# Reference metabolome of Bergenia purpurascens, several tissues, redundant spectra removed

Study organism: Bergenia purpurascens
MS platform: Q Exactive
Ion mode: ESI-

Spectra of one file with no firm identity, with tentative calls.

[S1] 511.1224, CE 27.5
30-100%: m/z 169.014 [C7H5O5-]; 211.025 [C9H7O6-]; 271.046 [C11H11O8-]; 331.067 [C13H15O10-]; 475.146 [C20H27O13- loss of HCl]
5-30%: m/z 59.014 [C2H3O2-]; 71.014 [C3H3O2-]; 123.009; 124.016 [C6H4O3-•]; 125.025 [C6H5O3-]; 168.006 [C7H4O5-•]
0-5%: m/z 61.988; 75.009; 85.029; 107.014; 183.030; 191.055 [C7H11O6-]; 225.040 [C10H9O6-]; 285.061 [C12H13O8-]; 300.999; 475.081; 476.152
Assignment: Ion formula probably C20H28ClO13-. Estimated probability 0.82.

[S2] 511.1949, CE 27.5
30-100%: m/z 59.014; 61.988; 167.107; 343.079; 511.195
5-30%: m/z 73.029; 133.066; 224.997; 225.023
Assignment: Small ions: 73.029 C3H5O2-, 59.014 C2H3O2-. Formula candidates: C24H35N2O6S2- 0.27. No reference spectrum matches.

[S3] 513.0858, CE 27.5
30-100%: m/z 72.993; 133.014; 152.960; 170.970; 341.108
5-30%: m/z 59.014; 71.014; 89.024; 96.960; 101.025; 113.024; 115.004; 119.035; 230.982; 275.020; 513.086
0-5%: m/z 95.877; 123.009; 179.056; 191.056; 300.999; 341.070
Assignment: Small ions: 119.035 C4H7O4-, 115.004 C4H3O4-, 113.024 C5H5O3-, 101.025 C4H5O3-, 89.024 C3H5O3-, 72.993 C2HO3-, 71.014 C3H3O2-, 59.014 C2H3O2-. No confident formula. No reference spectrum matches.

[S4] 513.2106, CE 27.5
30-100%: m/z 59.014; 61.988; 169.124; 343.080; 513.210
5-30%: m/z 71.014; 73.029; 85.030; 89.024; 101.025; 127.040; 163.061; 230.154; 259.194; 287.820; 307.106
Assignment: Small ions: 169.124 C10H17O2-, 127.040 C6H7O3-, 101.025 C4H5O3-, 89.024 C3H5O3-, 85.030 C4H5O2-, 73.029 C3H5O2-, 71.014 C3H3O2-, 59.014 C2H3O2-. No confident formula. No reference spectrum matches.

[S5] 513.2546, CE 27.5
30-100%: m/z 59.014 [C2H3O2-]; 71.014 [C3H3O2-]; 101.024 [C4H5O3-]; 453.234 [C20H37O11- loss of C2H4O2]
5-30%: m/z 61.988; 73.029 [C3H5O2-]; 83.014 [C4H3O2-]; 85.029 [C4H5O2-]; 89.025 [C3H5O3-]; 99.009 [C4H3O3-]; 113.025 [C5H5O3-]; 125.024 [C6H5O3-]; 161.046 [C6H9O5-]; 291.182 [C14H27O6-]
0-5%: m/z 57.034; 87.009; 95.014; 119.035; 143.035; 159.030 [C6H7O5-]; 163.040; 169.015
Assignment: Likely formula C20H38O11 ([M+CH3COO]-, ion C22H41O13-). Likely class: Fatty Acyls. Estimated probability 0.87.

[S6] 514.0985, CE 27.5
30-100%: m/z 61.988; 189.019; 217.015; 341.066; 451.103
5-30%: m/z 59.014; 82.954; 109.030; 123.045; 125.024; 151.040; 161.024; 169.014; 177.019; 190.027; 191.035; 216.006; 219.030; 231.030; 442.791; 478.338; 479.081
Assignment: Formula candidates: C24H20NO12- 0.83. Assuming C24H20NO12-: main product ions: 341.066 C18H13O7-, 231.030 C12H7O5-, 219.030 C11H7O5-, 191.035 C10H7O4-, 177.019 C9H5O4-, 169.014 C7H5O5-, 161.024 C9H5O3-, 151.040 C8H7O3-, 125.024 C6H5O3-, 123.045 C7H7O2-, 109.030 C6H5O2-, 59.014 C2H3O2-. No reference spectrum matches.

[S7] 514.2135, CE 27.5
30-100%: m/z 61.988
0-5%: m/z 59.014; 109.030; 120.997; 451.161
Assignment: Formula candidates: C20H36NO14- 0.71; C33H28N3O3- 0.08. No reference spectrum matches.

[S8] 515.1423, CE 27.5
30-100%: m/z 93.035 [C6H5O-]; 135.045 [C8H7O2-]; 173.046 [C7H9O5-]; 179.035 [C9H7O4-]; 191.056 [C7H11O6-]; 341.088 [C15H17O9-]; 515.140 [C22H27O14- precursor]
5-30%: m/z 67.019 [C4H3O-]; 85.030 [C4H5O2-]; 88.988 [C2HO4-]; 111.045 [C6H7O2-]; 125.024 [C6H5O3-]; 137.025 [C7H5O3-]; 161.024 [C9H5O3-]; 169.014 [C7H5O5-]; 353.087 [C16H17O9-]; 423.094 [C19H19O11- loss of C3H8O3]; 425.099
0-5%: m/z 60.993; 71.014 [C3H3O2-]; 90.992; 155.035 [C7H7O4-]
Assignment: Tentatively O=C(C=Cc1ccc(OC2OC(CO)C(O)C(O)C2O)c(O)c1)OC1CC(O)(C(=O)O)CC(O)C1O or a related isomer (C22H28O14, [M-H]-). Estimated probability 0.52.
Possible structures for C22H28O14 [M-H]- (probability): O=C(C=Cc1ccc(OC2OC(CO)C(O)C(O)C2O)c(O)c1)OC1CC(O)(C(=O)O)CC(O)C1O, p=0.09; 4-O-(4-O-glucopyranosylcaffeoyl)quinic acid, O=C(C=Cc1ccc(OC2OC(CO)C(O)C(O)C2O)c(O)c1)OC1C(O)CC(O)(C(=O)O)CC1O, p=0.09; other, p=0.82

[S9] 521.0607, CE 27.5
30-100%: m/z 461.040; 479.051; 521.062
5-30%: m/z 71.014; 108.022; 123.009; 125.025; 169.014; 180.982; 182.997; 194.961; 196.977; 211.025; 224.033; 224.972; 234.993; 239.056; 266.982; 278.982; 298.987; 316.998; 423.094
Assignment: Mass differences fit C2H2O to 479.051, C2H4O2 to 461.040. Small ions: 125.025 C6H5O3-, 71.014 C3H3O2-. Formula candidates: C19H21O15S- 0.20. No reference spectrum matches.

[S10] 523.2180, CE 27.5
30-100%: m/z 361.165 [C20H25O6-]
5-30%: m/z 121.030 [C7H5O2-]; 122.037 [C7H6O2-•]; 147.045 [C9H7O2-]; 165.056 [C9H9O3-]; 179.071 [C10H11O3-]; 346.142
0-5%: m/z 59.014; 71.014; 89.025; 93.035; 101.024; 109.030; 113.024; 123.045; 135.045; 136.053; 155.108; 161.061; 199.098; 315.124; 362.169
Assignment: Tentatively Secoisolariciresinol monoglucoside, COc1cc(CC(CO)C(COC2OC(CO)C(O)C(O)C2O)Cc2ccc(O)c(OC)c2)ccc1O or a related isomer (C26H36O11, [M-H]-). Likely class: Lignan glycosides. Estimated probability 0.55.
Possible structures for C26H36O11 [M-H]- (probability): Secoisolariciresinol monoglucoside, COc1cc(CC(CO)C(COC2OC(CO)C(O)C(O)C2O)Cc2ccc(O)c(OC)c2)ccc1O, p=0.55; other, p=0.45

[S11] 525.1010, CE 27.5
30-100%: m/z 192.006; 207.030 [C10H7O5-]; 327.072 [C14H15O9-]; 369.082 [C16H17O10-]
5-30%: m/z 190.999; 193.014 [C9H5O5-]; 234.017 [C11H6O6-•]; 249.040 [C12H9O6-]; 489.125 [C20H25O14- loss of HCl]
0-5%: m/z 163.003; 164.012; 190.027; 194.022; 205.014; 206.022; 222.017; 233.010; 237.040; 312.048; 354.059; 411.093 [C18H19O11-]; 465.035
Assignment: Likely formula C20H26O14 ([M+Cl]-, ion C20H26ClO14-). Estimated probability 0.75.
Possible structures for C20H26O14 [M+Cl]- (probability): COc1c(O)cc2c(c1O)C1OC(COC3OC(CO)C(O)C(O)C3O)C(O)C(O)C1OC2=O, p=0.38; COc1c(OC2OC(OC)C(O)C(O)C2O)cc2c(c1O)C1OC(CO)C(O)C(O)C1OC2=O, p=0.07; other, p=0.55

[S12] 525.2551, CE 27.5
30-100%: m/z 59.014 [C2H3O2-]; 119.050 [C8H7O-]; 163.040 [C9H7O3-]
5-30%: m/z 71.014 [C3H3O2-]; 73.029 [C3H5O2-]; 89.024 [C3H5O3-]; 101.024 [C4H5O3-]; 103.040 [C4H7O3-]; 163.061 [C6H11O5-]; 325.092
0-5%: m/z 61.988; 83.050 [C5H7O-]; 85.029 [C4H5O2-]; 109.030; 125.024; 131.035; 143.035; 145.030 [C9H5O2-]; 145.051; 199.098 [C10H15O4-]; 205.072 [C8H13O6-]; 363.146
Assignment: Ion formula probably C23H41O13-. Estimated probability 0.83.

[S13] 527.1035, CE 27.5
30-100%: m/z 88.988 [C2HO4-]
5-30%: m/z 60.993 [CHO3-]
0-5%: m/z 96.960; 169.014; 300.998; 437.109
Assignment: Ion formula probably C22H23O15-. Estimated probability 0.53.

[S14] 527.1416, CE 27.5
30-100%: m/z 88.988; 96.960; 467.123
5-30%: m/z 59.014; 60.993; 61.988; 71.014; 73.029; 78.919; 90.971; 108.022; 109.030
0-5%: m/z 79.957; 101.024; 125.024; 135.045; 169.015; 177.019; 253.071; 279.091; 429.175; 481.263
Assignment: Small ions: 109.030 C6H5O2-, 73.029 C3H5O2-, 71.014 C3H3O2-, 59.014 C2H3O2-. No confident formula. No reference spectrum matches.

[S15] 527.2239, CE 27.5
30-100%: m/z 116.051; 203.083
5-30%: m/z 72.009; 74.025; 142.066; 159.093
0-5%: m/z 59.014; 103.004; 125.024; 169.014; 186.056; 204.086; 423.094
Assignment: Small ions: 159.093 C10H11N2-, 142.066 C10H8N-, 116.051 C8H6N-, 74.025 C2H4NO2-, 72.009 C2H2NO2-. Formula candidates: C24H35N2O11- 0.41. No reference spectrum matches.

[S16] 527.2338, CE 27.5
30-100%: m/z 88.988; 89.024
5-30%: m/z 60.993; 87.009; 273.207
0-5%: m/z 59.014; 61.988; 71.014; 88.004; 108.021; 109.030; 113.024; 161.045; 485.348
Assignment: Formula candidates: C22H39O14- 0.86; C27H35N4O5S- 0.12. Assuming C22H39O14-: assigned ions: 273.207 C15H29O4-, 89.024 C3H5O3-, 88.988 C2HO4-, 87.009 C3H3O3-, 60.993 CHO3-. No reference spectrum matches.

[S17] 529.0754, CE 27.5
30-100%: m/z 192.006; 193.014 [C9H5O5-]; 493.099 [C22H21O13- loss of HCl]
5-30%: m/z 164.011; 183.030 [C8H7O5-]; 207.030 [C10H7O5-]; 225.040 [C10H9O6-]; 234.017; 349.201; 367.213
0-5%: m/z 59.015; 124.018; 125.026; 160.957; 161.027; 165.021; 194.022; 206.024; 210.019; 235.026; 285.062; 494.102
Assignment: Tentatively COc1c(O)cc(C(=O)OCC2OC3c4c(cc(O)c(OC)c4O)C(=O)OC3C(O)C2O)cc1O or a related isomer (C22H22O13, [M+Cl]-). Estimated probability 0.51.
Possible structures for C22H22O13 [M+Cl]- (probability): COc1c(O)cc(C(=O)OCC2OC3c4c(cc(O)c(OC)c4O)C(=O)OC3C(O)C2O)cc1O, p=0.31; COc1cc(C(=O)OCC2OC3c4c(cc(O)c(OC)c4O)C(=O)OC3C(O)C2O)cc(O)c1O, p=0.08; other, p=0.61

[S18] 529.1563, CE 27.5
30-100%: m/z 93.035 [C6H5O-]; 191.056 [C7H11O6-]; 529.156 [C23H29O14- precursor]
5-30%: m/z 67.019 [C4H3O-]; 85.029 [C4H5O2-]; 87.009 [C3H3O3-]; 95.014 [C5H3O2-]; 111.045 [C6H7O2-]; 123.009; 125.024 [C6H5O3-]; 134.037 [C8H6O2-•]; 149.061 [C9H9O2-]; 169.014 [C7H5O5-]; 173.045 [C7H9O5-]; 178.027 [C9H6O4-•]; 193.051 [C10H9O4-]; 300.999; 367.103 [C17H19O9-]; 391.031
0-5%: m/z 71.014 [C3H3O2-]; 275.020 [C13H7O7-]; 467.035
Assignment: Tentatively COc1cc(C=CC(=O)OC2CC(O)(C(=O)O)CC(O)C2O)ccc1OC1OC(CO)C(O)C(O)C1O or a related isomer (C23H30O14, [M-H]-). Estimated probability 0.52.
Possible structures for C23H30O14 [M-H]- (probability): COc1cc(C=CC(=O)OC2CC(O)(C(=O)O)CC(O)C2O)ccc1OC1OC(CO)C(O)C(O)C1O, p=0.19; other, p=0.81

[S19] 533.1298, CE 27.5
30-100%: m/z 192.006; 207.030 [C10H7O5-]
5-30%: m/z 164.012; 175.004; 190.027 [C10H6O4-•]; 193.014 [C9H5O5-]; 205.051 [C11H9O4-]; 234.017; 249.040 [C12H9O6-]; 325.092 [C15H17O8-]; 533.130 [C25H25O13- precursor]
0-5%: m/z 59.014; 71.014; 161.024; 178.999; 194.022; 205.016; 206.023; 223.062; 265.071; 312.049; 327.072 [C14H15O9-]
Assignment: Tentatively COc1cc(C=CC(=O)OCC2OC3c4c(cc(O)c(OC)c4O)C(=O)OC3C(O)C2O)cc(OC)c1O or a related isomer (C25H26O13, [M-H]-). Estimated probability 0.52.
Possible structures for C25H26O13 [M-H]- (probability): COc1cc(C=CC(=O)OCC2OC3c4c(cc(O)c(OC)c4O)C(=O)OC3C(O)C2O)cc(OC)c1O, p=0.28; other, p=0.72

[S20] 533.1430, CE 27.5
30-100%: m/z 59.014 [C2H3O2-]; 84.951; 164.048 [C9H8O3-•]; 190.027 [C10H6O4-•]; 205.050 [C11H9O4-]; 223.061 [C11H11O5-]; 265.071 [C13H13O6-]; 295.083 [C14H15O7-]; 325.093 [C15H17O8-]; 385.114 [C17H21O10-]; 497.166 [C23H29O12- loss of HCl]
5-30%: m/z 61.988; 71.014 [C3H3O2-]; 82.954 [ClO3-]; 89.024 [C3H5O3-]; 101.025 [C4H5O3-]; 149.024 [C8H5O3-]; 175.004; 179.071 [C10H11O3-]; 206.058 [C11H10O4-•]; 221.081 [C12H13O4-]; 353.103 [C20H17O6-]
Assignment: Ion formula probably C23H30ClO12-. Estimated probability 0.59.

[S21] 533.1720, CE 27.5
30-100%: m/z 191.056 [C7H11O6-]
5-30%: m/z 85.029 [C4H5O2-]
0-5%: m/z 59.014; 87.009; 93.034; 127.040
Assignment: Ion formula probably C19H33O17-. Estimated probability 0.82.

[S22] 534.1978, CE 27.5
30-100%: m/z 59.014 [C2H3O2-]; 89.024 [C3H5O3-]; 96.960; 311.093 [C18H15O5-]; 326.116 [C19H18O5-•]; 341.139 [C20H21O5-]
5-30%: m/z 61.988; 71.014 [C3H3O2-]; 94.981; 101.024 [C4H5O3-]; 113.024 [C5H5O3-]; 131.035 [C5H7O4-]; 149.046 [C5H9O5-]; 255.102 [C16H15O3-]; 283.097 [C17H15O4-]; 298.120; 325.105
0-5%: m/z 85.029 [C4H5O2-]; 119.035 [C4H7O4-]; 342.142; 355.246; 388.033
Assignment: Ion formula probably C26H32NO11-. Estimated probability 0.58.
